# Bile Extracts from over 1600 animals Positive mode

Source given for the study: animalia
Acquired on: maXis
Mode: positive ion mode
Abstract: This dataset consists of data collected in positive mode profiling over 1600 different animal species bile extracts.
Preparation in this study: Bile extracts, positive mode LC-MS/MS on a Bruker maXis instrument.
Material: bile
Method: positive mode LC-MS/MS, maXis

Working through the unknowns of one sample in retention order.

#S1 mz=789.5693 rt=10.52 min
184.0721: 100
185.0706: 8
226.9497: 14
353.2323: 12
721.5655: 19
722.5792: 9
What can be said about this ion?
A weak lead: PC 34:3;O, C42H78NO9P, [M+NH4]+.
Peak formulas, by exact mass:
m/z 185.0706 C11H9N2O+
m/z 184.0721 C5H15NO4P+

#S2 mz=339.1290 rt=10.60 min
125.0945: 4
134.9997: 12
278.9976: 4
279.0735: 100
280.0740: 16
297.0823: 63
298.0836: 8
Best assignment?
Best ion formula, uncertain: C17H18F3N2O2+.
Candidates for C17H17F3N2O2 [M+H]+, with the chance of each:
Cc1c(Nc2ncccc2C(=O)OC(C)C)cccc1C(F)(F)F: 23%
not listed: 77%
Peak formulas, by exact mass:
m/z 297.0823 C14H12F3N2O2+ (loss of C3H6)
m/z 279.0735 C14H10F3N2O+ (loss of C3H8O)

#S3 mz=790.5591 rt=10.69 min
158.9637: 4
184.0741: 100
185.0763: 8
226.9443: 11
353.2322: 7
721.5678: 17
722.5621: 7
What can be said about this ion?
A weak lead: PC 34:2;O2, C42H80NO10P, [M+H]+.
Peak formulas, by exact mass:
m/z 353.2322 C20H33O5+

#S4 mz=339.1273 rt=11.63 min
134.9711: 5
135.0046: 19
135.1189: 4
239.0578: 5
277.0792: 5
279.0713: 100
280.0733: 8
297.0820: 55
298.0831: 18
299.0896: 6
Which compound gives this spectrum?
Best ion formula, uncertain: C17H18F3N2O2+.
Candidates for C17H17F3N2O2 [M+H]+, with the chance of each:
Cc1c(Nc2ncccc2C(=O)OC(C)C)cccc1C(F)(F)F: 23%
not listed: 77%
Peak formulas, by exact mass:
m/z 297.0820 C14H12F3N2O2+ (loss of C3H6)
m/z 279.0713 C14H10F3N2O+ (loss of C3H8O)
m/z 277.0792 C14H11F2N2O2+ (loss of C3H7F)

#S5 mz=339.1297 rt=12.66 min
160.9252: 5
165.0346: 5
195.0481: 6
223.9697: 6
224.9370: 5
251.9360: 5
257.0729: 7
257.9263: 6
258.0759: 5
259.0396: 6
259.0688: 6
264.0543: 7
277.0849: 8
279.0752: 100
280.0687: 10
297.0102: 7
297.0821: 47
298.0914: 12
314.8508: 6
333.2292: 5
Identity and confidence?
Best ion formula, uncertain: C17H18F3N2O2+.
Candidates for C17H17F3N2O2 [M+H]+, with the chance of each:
Cc1c(Nc2ncccc2C(=O)OC(C)C)cccc1C(F)(F)F: 23%
not listed: 77%
Peak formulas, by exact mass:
m/z 297.0821 C14H12F3N2O2+ (loss of C3H6)
m/z 279.0752 C14H10F3N2O+ (loss of C3H8O)
m/z 277.0849 C16H12F3O+ (loss of CH6N2O)
m/z 165.0346 C9H6FO2+
